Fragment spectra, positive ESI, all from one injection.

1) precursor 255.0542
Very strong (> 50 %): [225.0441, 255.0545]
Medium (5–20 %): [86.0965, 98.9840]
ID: Reads as siloxane background ion. RT = 2.6 min

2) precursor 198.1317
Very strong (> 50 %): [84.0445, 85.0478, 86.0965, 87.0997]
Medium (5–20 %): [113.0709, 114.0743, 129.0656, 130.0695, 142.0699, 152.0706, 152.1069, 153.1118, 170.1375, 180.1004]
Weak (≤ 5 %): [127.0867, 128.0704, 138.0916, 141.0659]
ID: Ion formula C10H17N2O2+; adduct and structure open. Class: Carboxylic acids and derivatives. What was isolated is the M+1 isotope of that ion. RT = 1.3 min

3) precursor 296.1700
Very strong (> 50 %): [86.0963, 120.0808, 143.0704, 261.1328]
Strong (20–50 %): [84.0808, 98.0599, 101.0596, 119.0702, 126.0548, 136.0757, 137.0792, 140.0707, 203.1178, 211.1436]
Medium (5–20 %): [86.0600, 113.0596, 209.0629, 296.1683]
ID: Ion formula probably C12H26NO7+. A better scan would help confirm this. RT = 2.0 min.
Fragment ions: 84.0808 = C5H10N+ | 86.0600 = C4H8NO+ | 86.0963 = C5H12N+ | 98.0599 = C5H8NO+ | 101.0596 = C5H9O2+ | 113.0596 = C6H9O2+ | 119.0702 = C5H11O3+ | 120.0808 = C8H10N+ | 126.0548 = C6H8NO2+ | 136.0757 = C8H10NO+ | 140.0707 = C7H10NO2+ | 143.0704 = C7H11O3+ | 261.1328 = C12H21O6+ (H2O + NH3 lost) | 296.1683 = precursor

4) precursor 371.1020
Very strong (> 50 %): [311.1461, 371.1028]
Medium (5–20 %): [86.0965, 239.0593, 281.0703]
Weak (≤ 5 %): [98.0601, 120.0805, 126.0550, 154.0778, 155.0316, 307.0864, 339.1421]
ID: Losses from the precursor: C5H8O4 to 239.0593. Low-mass fragments fit 126.0550 C6H8NO2+, 120.0805 C8H10N+, 98.0601 C5H8NO+, 86.0965 C5H12N+. RT = 2.8 min

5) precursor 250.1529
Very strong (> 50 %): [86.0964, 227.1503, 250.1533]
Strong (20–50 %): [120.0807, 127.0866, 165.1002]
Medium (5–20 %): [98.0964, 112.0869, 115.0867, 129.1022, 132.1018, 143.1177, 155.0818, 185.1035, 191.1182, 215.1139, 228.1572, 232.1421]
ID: C11H21N3NaO2+; most likely C11H21N3O2 as [M+Na]+. No structure assigned. This ion alone may not settle the call. RT = 0.7 min.
Fragment ions: 86.0964 = C5H12N+ | 98.0964 = C6H12N+ | 112.0869 = C5H10N3+ | 115.0867 = C5H11N2O+ | 120.0807 = C8H10N+ | 127.0866 = C6H11N2O+ | 129.1022 = C6H13N2O+ | 132.1018 = C6H14NO2+ | 143.1177 = C7H15N2O+ | 155.0818 = C7H11N2O2+ (C4H10NNa lost) | 165.1002 = C7H14N2NaO+ (C4H7NO lost) | 191.1182 = C11H15N2O+ (H6NNaO lost) | 232.1421 = C11H19N3NaO+ (H2O lost) | 250.1533 = precursor

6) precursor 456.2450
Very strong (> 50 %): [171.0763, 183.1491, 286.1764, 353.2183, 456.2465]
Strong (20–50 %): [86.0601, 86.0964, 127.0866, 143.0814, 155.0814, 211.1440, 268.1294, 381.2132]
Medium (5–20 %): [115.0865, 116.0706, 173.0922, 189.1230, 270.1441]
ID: Ion formula probably C20H34N5O7+. RT = 1.3 min.
Fragment ions: 86.0601 = C4H8NO+ | 86.0964 = C5H12N+ | 115.0865 = C5H11N2O+ | 116.0706 = C5H10NO2+ | 127.0866 = C6H11N2O+ | 143.0814 = C6H11N2O2+ | 155.0814 = C7H11N2O2+ | 171.0763 = C7H11N2O3+ | 173.0922 = C7H13N2O3+ | 183.1491 = C10H19N2O+ | 189.1230 = C8H17N2O3+ | 211.1440 = C11H19N2O2+ | 268.1294 = C12H18N3O4+ | 270.1441 = C12H20N3O4+ | 286.1764 = C13H24N3O4+ | 353.2183 = C17H29N4O4+ | 381.2132 = C18H29N4O5+ (C2H5NO2 lost) | 456.2465 = precursor

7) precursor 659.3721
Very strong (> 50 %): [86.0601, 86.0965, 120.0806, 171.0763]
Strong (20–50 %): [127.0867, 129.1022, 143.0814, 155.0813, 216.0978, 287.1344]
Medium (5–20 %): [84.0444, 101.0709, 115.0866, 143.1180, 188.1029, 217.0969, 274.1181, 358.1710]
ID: Low-mass fragments fit 171.0763 C7H11N2O3+, 143.1180 C7H15N2O+, 143.0814 C6H11N2O2+, 129.1022 C6H13N2O+, 127.0867 C6H11N2O+, 120.0806 C8H10N+, 115.0866 C5H11N2O+, 101.0709 C4H9N2O+, 86.0965 C5H12N+, 86.0601 C4H8NO+, 84.0444 C4H6NO+. RT = 2.3 min

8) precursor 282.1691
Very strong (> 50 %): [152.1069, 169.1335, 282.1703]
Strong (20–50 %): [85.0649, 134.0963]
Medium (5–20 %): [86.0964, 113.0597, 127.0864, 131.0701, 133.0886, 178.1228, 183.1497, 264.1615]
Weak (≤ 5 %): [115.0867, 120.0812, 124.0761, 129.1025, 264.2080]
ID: Ion formula probably C15H24NO4+. RT = 2.2 min.
Fragment ions: 85.0649 = C5H9O+ | 86.0964 = C5H12N+ | 113.0597 = C6H9O2+ | 120.0812 = C8H10N+ | 131.0701 = C6H11O3+ | 134.0963 = C9H12N+ | 152.1069 = C9H14NO+ | 178.1228 = C11H16NO+ | 282.1703 = precursor

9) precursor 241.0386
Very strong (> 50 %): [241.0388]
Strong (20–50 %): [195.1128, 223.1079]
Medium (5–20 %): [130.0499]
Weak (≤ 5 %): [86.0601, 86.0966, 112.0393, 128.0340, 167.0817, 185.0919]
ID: Low-mass fragments fit 112.0393 C5H6NO2+. RT = 2.5 min

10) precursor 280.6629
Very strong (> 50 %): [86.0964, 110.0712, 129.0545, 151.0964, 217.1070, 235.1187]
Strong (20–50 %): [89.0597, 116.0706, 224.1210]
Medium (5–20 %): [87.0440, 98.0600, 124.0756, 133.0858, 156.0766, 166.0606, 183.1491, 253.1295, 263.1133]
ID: No annotation. RT = 1.5 min

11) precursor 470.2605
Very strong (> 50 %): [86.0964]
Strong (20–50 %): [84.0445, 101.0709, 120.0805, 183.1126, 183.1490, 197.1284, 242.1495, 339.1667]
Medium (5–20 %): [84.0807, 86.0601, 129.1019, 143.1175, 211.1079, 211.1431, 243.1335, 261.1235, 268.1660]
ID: C21H36N5O7+; most likely C21H35N5O7 as [M+H]+. No structure assigned. Class: Polypeptides. A better scan would help confirm this. RT = 2.3 min.
Fragment ions: 84.0445 = C4H6NO+ | 84.0807 = C5H10N+ | 86.0601 = C4H8NO+ | 86.0964 = C5H12N+ | 101.0709 = C4H9N2O+ | 120.0805 = C8H10N+ | 129.1019 = C6H13N2O+ | 143.1175 = C7H15N2O+ | 183.1126 = C9H15N2O2+ | 183.1490 = C10H19N2O+ | 197.1284 = C10H17N2O2+ | 211.1079 = C10H15N2O3+ | 211.1431 = C11H19N2O2+ | 242.1495 = C11H20N3O3+ | 243.1335 = C11H19N2O4+ | 261.1235 = C14H17N2O3+ | 268.1660 = C13H22N3O3+ | 339.1667 = C15H23N4O5+

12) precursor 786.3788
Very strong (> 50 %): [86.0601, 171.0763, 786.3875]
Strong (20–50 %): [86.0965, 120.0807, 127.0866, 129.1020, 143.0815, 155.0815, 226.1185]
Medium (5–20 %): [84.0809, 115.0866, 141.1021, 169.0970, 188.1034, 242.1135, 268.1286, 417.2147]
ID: Low-mass fragments fit 171.0763 C7H11N2O3+, 155.0815 C7H11N2O2+, 143.0815 C6H11N2O2+, 127.0866 C6H11N2O+, 120.0807 C8H10N+, 115.0866 C5H11N2O+, 86.0965 C5H12N+, 86.0601 C4H8NO+, 84.0809 C5H10N+. RT = 2.0 min

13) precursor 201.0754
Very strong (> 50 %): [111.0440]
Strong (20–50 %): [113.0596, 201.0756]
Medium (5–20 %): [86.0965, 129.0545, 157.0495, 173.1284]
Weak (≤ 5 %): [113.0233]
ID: Low-mass fragments fit 111.0440 C6H7O2+. RT = 0.9 min

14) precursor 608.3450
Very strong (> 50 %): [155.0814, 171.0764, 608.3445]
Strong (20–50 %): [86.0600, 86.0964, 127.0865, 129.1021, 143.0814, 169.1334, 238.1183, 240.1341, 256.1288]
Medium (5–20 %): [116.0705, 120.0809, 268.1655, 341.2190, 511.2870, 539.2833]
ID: Low-mass fragments fit 171.0764 C7H11N2O3+, 155.0814 C7H11N2O2+, 143.0814 C6H11N2O2+, 127.0865 C6H11N2O+, 120.0809 C8H10N+, 116.0705 C5H10NO2+, 86.0964 C5H12N+, 86.0600 C4H8NO+. RT = 1.9 min

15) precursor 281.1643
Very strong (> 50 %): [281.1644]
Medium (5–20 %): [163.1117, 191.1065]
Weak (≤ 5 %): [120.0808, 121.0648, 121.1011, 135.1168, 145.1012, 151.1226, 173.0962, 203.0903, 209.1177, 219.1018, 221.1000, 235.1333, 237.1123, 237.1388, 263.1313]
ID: Ion formula probably C18H21N2O+. RT = 2.8 min

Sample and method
Species: Homo sapiens
Acquired on: Q Exactive
Method: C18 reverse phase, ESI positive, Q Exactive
Material: tooth powder
Clinical group: no disease reported
Extract: methanol-water (1:1)
Project: phase2 1000 teeth
Accession: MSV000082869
